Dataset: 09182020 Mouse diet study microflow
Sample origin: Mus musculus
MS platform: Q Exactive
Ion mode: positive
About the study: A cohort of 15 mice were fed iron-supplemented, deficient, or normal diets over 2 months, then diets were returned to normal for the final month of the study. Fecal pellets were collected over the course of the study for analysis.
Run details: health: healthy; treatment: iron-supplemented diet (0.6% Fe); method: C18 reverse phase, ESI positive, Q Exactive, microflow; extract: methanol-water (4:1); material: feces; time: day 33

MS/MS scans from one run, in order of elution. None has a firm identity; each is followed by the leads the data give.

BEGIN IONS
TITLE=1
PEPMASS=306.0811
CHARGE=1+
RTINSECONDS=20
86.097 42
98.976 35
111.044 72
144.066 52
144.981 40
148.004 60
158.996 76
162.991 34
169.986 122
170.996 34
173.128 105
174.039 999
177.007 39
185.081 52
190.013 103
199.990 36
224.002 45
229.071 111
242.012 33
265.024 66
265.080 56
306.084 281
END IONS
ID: Mass differences fit C5H8O4 to 174.039. Small ions: 144.066 C6H10NO3+, 111.044 C6H7O2+.

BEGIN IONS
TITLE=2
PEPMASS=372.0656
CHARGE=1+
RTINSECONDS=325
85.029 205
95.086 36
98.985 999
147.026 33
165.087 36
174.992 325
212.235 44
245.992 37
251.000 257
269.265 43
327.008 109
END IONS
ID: Mass differences fit C2H7N to 327.008. Small ions: 85.029 C4H5O2+.

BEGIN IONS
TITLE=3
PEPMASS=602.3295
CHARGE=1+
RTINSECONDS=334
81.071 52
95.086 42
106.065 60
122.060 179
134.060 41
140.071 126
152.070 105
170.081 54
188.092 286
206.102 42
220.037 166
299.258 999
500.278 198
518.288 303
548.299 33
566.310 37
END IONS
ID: Ranked ion formulas (unconfirmed): C26H53NO12P+, score 0.44; C31H49NNaO9+, score 0.09. Small ions: 170.081 C8H12NO3+, 152.070 C8H10NO2+, 140.071 C7H10NO2+, 122.060 C7H8NO+, 106.065 C7H8N+.

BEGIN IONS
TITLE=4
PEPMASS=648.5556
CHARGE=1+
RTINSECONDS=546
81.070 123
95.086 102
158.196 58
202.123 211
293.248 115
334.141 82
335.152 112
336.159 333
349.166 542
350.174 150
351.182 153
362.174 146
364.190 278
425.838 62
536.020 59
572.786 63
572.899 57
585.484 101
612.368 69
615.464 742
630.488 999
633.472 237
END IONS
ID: Ion formula C40H74NO5+; adduct and structure open. This scan alone may not settle the call. Some main peaks are unassigned, so the spectrum may be mixed.

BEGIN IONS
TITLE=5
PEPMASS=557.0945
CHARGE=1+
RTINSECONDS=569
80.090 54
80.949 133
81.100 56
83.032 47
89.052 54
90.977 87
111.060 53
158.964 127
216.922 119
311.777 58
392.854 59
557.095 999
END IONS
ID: Likely inorganic or metal-containing ion. (p = 0.65)
